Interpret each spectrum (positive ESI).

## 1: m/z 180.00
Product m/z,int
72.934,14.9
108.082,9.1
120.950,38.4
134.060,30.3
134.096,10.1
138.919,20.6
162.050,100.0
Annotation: Reads as inorganic or metal-containing ion. This scan alone may not settle the call. RT 240 s.

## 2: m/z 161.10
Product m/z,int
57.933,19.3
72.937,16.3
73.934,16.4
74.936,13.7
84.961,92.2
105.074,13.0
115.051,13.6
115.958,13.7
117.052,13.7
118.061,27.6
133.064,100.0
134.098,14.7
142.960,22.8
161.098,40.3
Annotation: Reads as inorganic or metal-containing ion. This scan alone may not settle the call. RT 240 s.

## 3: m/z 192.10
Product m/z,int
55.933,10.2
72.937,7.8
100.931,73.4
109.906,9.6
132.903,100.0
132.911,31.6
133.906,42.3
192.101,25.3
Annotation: Reads as inorganic or metal-containing ion. The spectrum may be mixed. RT 239 s.

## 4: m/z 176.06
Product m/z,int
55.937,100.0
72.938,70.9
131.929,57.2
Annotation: Reads as inorganic or metal-containing ion. This scan alone may not settle the call. RT 239 s.

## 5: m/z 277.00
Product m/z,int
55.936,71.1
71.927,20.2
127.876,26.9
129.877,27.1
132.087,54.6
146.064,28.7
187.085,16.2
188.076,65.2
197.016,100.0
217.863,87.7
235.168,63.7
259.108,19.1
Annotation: Reads as inorganic or metal-containing ion. This scan alone may not settle the call. RT 240 s.

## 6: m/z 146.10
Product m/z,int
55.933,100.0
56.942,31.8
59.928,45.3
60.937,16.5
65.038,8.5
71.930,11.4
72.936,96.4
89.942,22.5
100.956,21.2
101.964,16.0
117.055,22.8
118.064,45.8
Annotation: Reads as inorganic or metal-containing ion. RT 242 s.

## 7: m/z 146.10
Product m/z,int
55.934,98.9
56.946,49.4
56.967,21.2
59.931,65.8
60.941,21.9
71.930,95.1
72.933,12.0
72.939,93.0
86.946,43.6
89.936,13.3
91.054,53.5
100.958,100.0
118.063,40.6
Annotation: Reads as inorganic or metal-containing ion. RT 239 s.

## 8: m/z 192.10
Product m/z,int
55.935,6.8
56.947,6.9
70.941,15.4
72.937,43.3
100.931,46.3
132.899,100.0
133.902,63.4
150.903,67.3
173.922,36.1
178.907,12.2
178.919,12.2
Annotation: Reads as inorganic or metal-containing ion. RT 242 s.

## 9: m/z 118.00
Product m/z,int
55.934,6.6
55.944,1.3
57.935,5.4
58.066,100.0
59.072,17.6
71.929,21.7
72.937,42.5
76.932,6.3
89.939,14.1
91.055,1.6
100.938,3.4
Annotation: Reads as inorganic or metal-containing ion. RT 242 s.

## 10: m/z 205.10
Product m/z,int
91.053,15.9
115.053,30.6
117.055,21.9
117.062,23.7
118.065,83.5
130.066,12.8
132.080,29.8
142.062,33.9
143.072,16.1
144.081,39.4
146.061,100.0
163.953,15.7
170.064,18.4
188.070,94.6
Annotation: No confident formula. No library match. RT 243 s.

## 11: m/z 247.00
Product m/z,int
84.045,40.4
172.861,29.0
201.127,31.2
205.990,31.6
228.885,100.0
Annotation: Reads as inorganic or metal-containing ion. This scan alone may not settle the call. RT 241 s.

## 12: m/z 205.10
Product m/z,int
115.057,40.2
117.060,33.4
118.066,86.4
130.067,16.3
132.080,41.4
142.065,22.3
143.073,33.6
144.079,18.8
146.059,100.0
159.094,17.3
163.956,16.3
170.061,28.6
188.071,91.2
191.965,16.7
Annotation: No confident formula. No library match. RT 240 s.

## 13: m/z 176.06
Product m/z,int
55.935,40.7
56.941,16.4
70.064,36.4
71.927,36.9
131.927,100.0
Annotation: Reads as inorganic or metal-containing ion. This scan alone may not settle the call. RT 241 s.

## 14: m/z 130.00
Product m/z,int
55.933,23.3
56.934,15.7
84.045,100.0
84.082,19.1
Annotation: Reads as inorganic or metal-containing ion. This scan alone may not settle the call. RT 243 s.

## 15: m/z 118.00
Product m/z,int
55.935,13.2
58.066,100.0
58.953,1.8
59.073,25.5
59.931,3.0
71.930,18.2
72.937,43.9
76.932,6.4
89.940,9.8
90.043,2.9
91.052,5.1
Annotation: Reads as inorganic or metal-containing ion. RT 240 s.

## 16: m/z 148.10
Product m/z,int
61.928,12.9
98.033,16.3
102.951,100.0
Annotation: Reads as inorganic or metal-containing ion. This scan alone may not settle the call. RT 242 s.

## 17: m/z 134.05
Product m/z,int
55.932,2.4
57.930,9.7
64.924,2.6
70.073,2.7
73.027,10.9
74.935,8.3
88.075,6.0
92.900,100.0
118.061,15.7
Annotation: Reads as inorganic or metal-containing ion. RT 242 s.

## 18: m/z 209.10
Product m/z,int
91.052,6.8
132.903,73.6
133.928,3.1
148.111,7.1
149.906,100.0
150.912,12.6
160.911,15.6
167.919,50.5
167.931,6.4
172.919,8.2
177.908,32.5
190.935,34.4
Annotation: Reads as inorganic or metal-containing ion. RT 240 s.

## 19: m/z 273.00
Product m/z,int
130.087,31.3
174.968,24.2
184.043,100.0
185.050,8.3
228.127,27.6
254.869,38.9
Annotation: Reads as inorganic or metal-containing ion. This scan alone may not settle the call. RT 238 s.

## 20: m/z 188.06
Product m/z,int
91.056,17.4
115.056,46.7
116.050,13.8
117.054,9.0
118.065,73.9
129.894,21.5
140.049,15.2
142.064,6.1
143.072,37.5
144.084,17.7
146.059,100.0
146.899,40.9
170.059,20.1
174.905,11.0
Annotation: Reads as inorganic or metal-containing ion. This scan alone may not settle the call. RT 239 s.

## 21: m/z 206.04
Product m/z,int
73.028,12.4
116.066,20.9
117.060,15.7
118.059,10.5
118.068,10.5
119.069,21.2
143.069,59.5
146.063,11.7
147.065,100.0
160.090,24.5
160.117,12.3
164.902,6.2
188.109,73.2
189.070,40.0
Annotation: Reads as siloxane background ion. RT 242 s.

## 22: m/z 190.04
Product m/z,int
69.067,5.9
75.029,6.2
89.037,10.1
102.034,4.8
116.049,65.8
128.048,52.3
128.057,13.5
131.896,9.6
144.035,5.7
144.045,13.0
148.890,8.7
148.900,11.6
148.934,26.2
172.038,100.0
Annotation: Reads as inorganic or metal-containing ion. This scan alone may not settle the call. RT 241 s.

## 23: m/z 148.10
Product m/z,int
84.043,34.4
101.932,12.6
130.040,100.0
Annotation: Reads as inorganic or metal-containing ion. This scan alone may not settle the call. RT 239 s.

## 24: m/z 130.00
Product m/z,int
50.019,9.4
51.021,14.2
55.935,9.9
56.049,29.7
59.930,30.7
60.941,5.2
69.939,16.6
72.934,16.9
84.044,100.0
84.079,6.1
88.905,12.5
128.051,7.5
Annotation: Reads as inorganic or metal-containing ion. This scan alone may not settle the call. RT 240 s.

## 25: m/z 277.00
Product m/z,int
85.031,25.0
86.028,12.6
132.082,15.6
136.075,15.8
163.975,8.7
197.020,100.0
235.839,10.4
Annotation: Reads as inorganic or metal-containing ion. This scan alone may not settle the call. RT 243 s.

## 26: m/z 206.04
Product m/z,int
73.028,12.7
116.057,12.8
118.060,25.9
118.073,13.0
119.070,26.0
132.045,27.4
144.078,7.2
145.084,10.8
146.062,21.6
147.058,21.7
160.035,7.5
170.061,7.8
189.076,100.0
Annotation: Reads as siloxane background ion. This scan alone may not settle the call. The spectrum may be mixed. RT 239 s.

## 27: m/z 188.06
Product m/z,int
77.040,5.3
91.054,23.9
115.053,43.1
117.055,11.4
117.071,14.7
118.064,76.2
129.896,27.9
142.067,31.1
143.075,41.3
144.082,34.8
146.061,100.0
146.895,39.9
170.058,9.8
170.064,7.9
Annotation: Reads as inorganic or metal-containing ion. This scan alone may not settle the call. RT 241 s.

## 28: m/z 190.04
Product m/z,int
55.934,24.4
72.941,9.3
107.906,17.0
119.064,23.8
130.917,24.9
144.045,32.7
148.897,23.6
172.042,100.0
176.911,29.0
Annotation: Reads as inorganic or metal-containing ion. This scan alone may not settle the call. RT 239 s.

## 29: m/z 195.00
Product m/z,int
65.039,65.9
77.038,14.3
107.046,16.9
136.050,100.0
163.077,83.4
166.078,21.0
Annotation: No confident formula. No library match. RT 240 s.

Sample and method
Sample origin: Mus musculus
Mass spectrometer: ABI Sciex 5600 TripleTOF
Genotype: Ahr knockout (Ahr-/-)
Treatment: none (chow diet)
Material: serum
This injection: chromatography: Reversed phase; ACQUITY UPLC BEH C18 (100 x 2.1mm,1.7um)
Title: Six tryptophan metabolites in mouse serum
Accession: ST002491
